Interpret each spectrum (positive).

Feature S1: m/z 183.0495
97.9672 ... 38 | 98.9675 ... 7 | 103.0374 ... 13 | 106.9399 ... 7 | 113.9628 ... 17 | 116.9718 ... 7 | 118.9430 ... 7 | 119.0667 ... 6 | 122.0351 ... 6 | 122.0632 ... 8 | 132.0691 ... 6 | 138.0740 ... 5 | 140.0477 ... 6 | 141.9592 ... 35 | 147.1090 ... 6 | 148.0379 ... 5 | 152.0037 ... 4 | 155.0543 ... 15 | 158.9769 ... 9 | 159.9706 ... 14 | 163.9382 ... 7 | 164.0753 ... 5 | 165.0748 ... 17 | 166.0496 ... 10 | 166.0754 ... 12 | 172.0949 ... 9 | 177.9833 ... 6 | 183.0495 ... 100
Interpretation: Ion formula C6H7N4O3+; adduct and structure open. A better scan would help confirm this. Elutes at 0.9 min.

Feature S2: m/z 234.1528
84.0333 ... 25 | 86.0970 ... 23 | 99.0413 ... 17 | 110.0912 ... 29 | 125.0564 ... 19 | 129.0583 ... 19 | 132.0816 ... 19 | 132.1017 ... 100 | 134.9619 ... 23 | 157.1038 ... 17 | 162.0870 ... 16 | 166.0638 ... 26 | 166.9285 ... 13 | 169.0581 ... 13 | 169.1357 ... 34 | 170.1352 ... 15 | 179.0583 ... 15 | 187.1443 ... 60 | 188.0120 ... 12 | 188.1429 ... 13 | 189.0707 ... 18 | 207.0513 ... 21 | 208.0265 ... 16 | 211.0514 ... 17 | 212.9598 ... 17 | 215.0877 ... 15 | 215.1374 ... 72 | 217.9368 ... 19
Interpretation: Neutral losses: CH2O2 + H2O to 170.1352. Small ions: 86.0970 C5H12N+. Elutes at 1.5 min.

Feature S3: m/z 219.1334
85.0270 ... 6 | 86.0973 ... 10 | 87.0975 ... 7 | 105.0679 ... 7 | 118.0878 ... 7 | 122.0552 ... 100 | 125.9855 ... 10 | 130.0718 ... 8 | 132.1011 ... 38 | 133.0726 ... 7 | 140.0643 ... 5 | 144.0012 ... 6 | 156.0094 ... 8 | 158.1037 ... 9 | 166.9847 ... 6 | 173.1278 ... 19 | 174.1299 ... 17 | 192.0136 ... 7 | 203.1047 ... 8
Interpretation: C9H19N2O4+; most likely C9H18N2O4 as [M+H]+. No structure assigned. Class: Carboxylic acids and derivatives. A better scan would help confirm this. Confidence 0.92. Elutes at 1.2 min.
Annotated peaks: 85.0270 = C4H5O2+; 86.0973 = C5H12N+; 105.0679 = C8H9+; 132.1011 = C6H14NO2+ loss of C3H5NO2; 173.1278 = C8H17N2O2+ loss of CH2O2
Chance of each structure for C9H18N2O4 [M+H]+: Serylleucine, CC(C)CC(NC(=O)C(N)CO)C(=O)O (0.16); none of these (0.84)

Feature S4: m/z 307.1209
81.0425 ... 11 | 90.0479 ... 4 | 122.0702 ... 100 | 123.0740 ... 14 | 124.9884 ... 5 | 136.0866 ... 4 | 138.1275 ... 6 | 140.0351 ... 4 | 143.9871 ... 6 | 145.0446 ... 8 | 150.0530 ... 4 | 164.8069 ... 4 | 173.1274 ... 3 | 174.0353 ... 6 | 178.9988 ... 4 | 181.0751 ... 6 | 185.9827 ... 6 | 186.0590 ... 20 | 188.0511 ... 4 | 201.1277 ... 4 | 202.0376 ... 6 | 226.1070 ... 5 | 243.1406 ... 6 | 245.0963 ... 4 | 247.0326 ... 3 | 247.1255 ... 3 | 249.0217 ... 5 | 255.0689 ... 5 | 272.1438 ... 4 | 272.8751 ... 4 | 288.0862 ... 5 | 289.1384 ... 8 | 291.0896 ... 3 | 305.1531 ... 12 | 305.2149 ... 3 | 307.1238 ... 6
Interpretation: Ion formula probably C14H19N4O2S+. A better scan would help confirm this. Confidence 0.70. Elutes at 0.9 min.
Annotated peaks: 81.0425 = C4H5N2+; 122.0702 = C6H8N3+; 136.0866 = C7H10N3+; 138.1275 = C9H16N+; 143.9871 = C3H2N3O2S+; 174.0353 = C10H8NS+; 186.0590 = C8H12NO2S+; 188.0511 = C11H10NS+; 255.0689 = C13H11N4S+ loss of CH8O2; 307.1238 = C14H19N4O2S+ (precursor)
Chance of each structure for C14H19N4O2S [M]+: CC(=O)OCCc1sc[n+](Cc2cnc(C)nc2N)c1C (0.25); none of these (0.75)

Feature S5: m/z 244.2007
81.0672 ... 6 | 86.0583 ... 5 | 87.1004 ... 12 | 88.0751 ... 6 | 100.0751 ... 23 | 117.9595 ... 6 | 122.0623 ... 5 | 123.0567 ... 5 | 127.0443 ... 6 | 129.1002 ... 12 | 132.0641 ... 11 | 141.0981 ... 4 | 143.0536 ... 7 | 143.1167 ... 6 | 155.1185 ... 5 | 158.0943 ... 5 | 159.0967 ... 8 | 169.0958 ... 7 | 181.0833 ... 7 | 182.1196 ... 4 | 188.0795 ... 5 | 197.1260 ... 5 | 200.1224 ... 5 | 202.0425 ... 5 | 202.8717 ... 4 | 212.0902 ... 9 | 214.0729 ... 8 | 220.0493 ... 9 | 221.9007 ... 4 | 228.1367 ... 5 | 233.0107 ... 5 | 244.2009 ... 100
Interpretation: Small ions: 155.1185 C8H15N2O+, 88.0751 C4H10NO+, 86.0583 C4H8NO+. Elutes at 1.4 min.

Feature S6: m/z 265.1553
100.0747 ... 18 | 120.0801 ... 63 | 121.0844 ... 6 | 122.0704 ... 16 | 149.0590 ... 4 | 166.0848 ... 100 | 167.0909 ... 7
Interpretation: Tentatively 2-(5-aminopentanoylamino)-3-phenylpropanoic acid, NCCCCC(=O)NC(Cc1ccccc1)C(=O)O or a related isomer (C14H20N2O3, [M+H]+). Class: Carboxylic acids and derivatives. Confidence 0.51. Elutes at 1.1 min.
Annotated peaks: 100.0747 = C5H10NO+; 120.0801 = C8H10N+; 149.0590 = C9H9O2+; 166.0848 = C9H12NO2+ loss of C5H9NO
Chance of each structure for C14H20N2O3 [M+H]+: 2-(5-aminopentanoylamino)-3-phenylpropanoic acid, NCCCCC(=O)NC(Cc1ccccc1)C(=O)O (0.24); 2-(4-aminopentanoylamino)-3-phenylpropanoic acid, CC(N)CCC(=O)NC(Cc1ccccc1)C(=O)O (0.11); 2-[(4-amino-2-methylbutanoyl)amino]-3-phenylpropanoic acid, CC(CCN)C(=O)NC(Cc1ccccc1)C(=O)O (0.04); none of these (0.61)

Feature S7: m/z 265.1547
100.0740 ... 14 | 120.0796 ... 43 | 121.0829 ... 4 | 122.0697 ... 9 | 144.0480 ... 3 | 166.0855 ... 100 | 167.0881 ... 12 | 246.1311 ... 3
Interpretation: Tentatively 2-(5-aminopentanoylamino)-3-phenylpropanoic acid, NCCCCC(=O)NC(Cc1ccccc1)C(=O)O or a related isomer (C14H20N2O3, [M+H]+). Class: Carboxylic acids and derivatives. Confidence 0.51. Elutes at 1.1 min.
Annotated peaks: 100.0740 = C5H10NO+; 120.0796 = C8H10N+; 166.0855 = C9H12NO2+ loss of C5H9NO
Chance of each structure for C14H20N2O3 [M+H]+: 2-(5-aminopentanoylamino)-3-phenylpropanoic acid, NCCCCC(=O)NC(Cc1ccccc1)C(=O)O (0.24); 2-(4-aminopentanoylamino)-3-phenylpropanoic acid, CC(N)CCC(=O)NC(Cc1ccccc1)C(=O)O (0.11); 2-[(4-amino-2-methylbutanoyl)amino]-3-phenylpropanoic acid, CC(CCN)C(=O)NC(Cc1ccccc1)C(=O)O (0.04); none of these (0.61)

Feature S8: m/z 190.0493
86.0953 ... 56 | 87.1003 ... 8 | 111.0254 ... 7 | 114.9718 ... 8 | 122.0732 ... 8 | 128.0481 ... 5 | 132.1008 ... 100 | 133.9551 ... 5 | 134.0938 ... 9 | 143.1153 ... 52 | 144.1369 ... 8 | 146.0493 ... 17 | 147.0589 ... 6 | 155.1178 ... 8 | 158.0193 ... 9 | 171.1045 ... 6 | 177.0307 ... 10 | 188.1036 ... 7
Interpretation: Ion formula probably C10H8NO3+. A better scan would help confirm this. Some main peaks are unassigned, so the spectrum may be mixed. Elutes at 1.6 min.

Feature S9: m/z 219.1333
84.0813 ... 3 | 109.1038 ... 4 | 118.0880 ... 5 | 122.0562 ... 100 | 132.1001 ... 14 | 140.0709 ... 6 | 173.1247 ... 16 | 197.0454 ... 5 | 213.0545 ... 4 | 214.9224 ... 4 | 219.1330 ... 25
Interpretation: C9H19N2O4+; most likely C9H18N2O4 as [M+H]+. No structure assigned. Class: Carboxylic acids and derivatives. A better scan would help confirm this. Confidence 0.92. Elutes at 1.2 min.
Annotated peaks: 132.1001 = C6H14NO2+ loss of C3H5NO2; 140.0709 = C7H10NO2+ loss of C2H9NO2; 219.1330 = C9H19N2O4+ (precursor)
Chance of each structure for C9H18N2O4 [M+H]+: Serylleucine, CC(C)CC(NC(=O)C(N)CO)C(=O)O (0.16); none of these (0.84)

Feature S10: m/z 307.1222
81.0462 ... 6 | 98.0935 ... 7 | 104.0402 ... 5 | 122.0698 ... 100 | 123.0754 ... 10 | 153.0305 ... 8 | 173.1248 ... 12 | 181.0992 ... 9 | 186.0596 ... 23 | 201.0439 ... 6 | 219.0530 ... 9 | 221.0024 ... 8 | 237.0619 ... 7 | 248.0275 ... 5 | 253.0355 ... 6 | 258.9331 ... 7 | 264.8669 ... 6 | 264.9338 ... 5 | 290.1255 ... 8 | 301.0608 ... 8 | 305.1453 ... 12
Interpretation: C14H19N4O2S+; most likely C14H19N4O2S as [M]+. No structure assigned. Confidence 0.71. Elutes at 0.9 min.
Annotated peaks: 122.0698 = C6H8N3+; 201.0439 = C6H9N4O2S+
Chance of each structure for C14H19N4O2S [M]+: CC(=O)OCCc1sc[n+](Cc2cnc(C)nc2N)c1C (0.39); none of these (0.61)

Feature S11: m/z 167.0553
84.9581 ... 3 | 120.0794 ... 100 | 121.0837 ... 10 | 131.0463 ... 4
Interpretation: Ion formula probably C6H7N4O2+. Some main peaks are unassigned, so the spectrum may be mixed. Elutes at 1.3 min.

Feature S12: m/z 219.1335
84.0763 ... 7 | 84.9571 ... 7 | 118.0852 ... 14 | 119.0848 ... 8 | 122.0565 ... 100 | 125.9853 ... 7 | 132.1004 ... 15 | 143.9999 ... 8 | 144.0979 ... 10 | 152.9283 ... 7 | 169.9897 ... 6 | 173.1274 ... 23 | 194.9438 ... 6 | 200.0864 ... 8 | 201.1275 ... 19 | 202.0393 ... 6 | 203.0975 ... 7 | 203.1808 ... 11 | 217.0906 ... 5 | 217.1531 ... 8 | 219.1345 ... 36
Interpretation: C9H19N2O4+; most likely C9H18N2O4 as [M+H]+. No structure assigned. Class: Carboxylic acids and derivatives. A better scan would help confirm this. Confidence 0.92. Elutes at 1.2 min.
Annotated peaks: 118.0852 = C5H12NO2+; 132.1004 = C6H14NO2+ loss of C3H5NO2; 173.1274 = C8H17N2O2+ loss of CH2O2; 219.1345 = C9H19N2O4+ (precursor)
Chance of each structure for C9H18N2O4 [M+H]+: Serylleucine, CC(C)CC(NC(=O)C(N)CO)C(=O)O (0.16); none of these (0.84)

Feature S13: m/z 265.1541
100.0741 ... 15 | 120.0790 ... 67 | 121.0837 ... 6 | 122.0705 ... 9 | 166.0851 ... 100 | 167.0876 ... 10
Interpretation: Tentatively 2-(5-aminopentanoylamino)-3-phenylpropanoic acid, NCCCCC(=O)NC(Cc1ccccc1)C(=O)O or a related isomer (C14H20N2O3, [M+H]+). Class: Carboxylic acids and derivatives. Confidence 0.52. Elutes at 1.1 min.
Annotated peaks: 100.0741 = C5H10NO+; 120.0790 = C8H10N+; 166.0851 = C9H12NO2+ loss of C5H9NO
Chance of each structure for C14H20N2O3 [M+H]+: 2-(5-aminopentanoylamino)-3-phenylpropanoic acid, NCCCCC(=O)NC(Cc1ccccc1)C(=O)O (0.24); 2-(4-aminopentanoylamino)-3-phenylpropanoic acid, CC(N)CCC(=O)NC(Cc1ccccc1)C(=O)O (0.11); 2-[(4-amino-2-methylbutanoyl)amino]-3-phenylpropanoic acid, CC(CCN)C(=O)NC(Cc1ccccc1)C(=O)O (0.04); none of these (0.61)

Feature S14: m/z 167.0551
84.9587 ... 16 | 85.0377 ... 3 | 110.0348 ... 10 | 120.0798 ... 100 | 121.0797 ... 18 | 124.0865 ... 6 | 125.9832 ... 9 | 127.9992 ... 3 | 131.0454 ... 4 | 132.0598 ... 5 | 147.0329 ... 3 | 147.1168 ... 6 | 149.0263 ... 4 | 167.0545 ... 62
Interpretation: Ion formula probably C6H7N4O2+. Some main peaks are unassigned, so the spectrum may be mixed. Elutes at 1.3 min.

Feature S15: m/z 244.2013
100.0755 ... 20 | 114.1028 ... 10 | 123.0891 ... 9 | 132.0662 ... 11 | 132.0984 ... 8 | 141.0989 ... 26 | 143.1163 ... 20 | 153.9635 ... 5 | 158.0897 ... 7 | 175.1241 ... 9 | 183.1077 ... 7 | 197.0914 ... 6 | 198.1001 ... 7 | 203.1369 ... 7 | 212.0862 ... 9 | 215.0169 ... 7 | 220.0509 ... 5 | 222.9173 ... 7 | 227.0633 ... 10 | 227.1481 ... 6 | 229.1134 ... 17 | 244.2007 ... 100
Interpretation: Ion formula probably C12H26N3O2+. Another ion of the same compound would help confirm this. Elutes at 1.3 min.

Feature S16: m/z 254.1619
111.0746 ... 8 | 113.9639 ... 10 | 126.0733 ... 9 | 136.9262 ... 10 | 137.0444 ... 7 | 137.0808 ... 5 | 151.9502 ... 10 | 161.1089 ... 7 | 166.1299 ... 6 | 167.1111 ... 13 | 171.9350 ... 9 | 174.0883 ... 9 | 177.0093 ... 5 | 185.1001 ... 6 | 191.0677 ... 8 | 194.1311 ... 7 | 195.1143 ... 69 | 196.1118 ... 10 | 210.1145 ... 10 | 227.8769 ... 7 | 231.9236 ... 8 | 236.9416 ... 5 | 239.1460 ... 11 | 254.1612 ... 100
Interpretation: Ion formula C11H20N5O2+; adduct and structure open. A better scan would help confirm this. Elutes at 1.5 min.

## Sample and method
Organism: Homo sapiens
MS platform: maXis
Study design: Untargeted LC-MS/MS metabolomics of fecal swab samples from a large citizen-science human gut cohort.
Clinical group: unhealthy (not otherwise specified)
Material: feces
Extract: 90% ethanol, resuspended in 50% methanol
Title: AmericanGut3K dataset
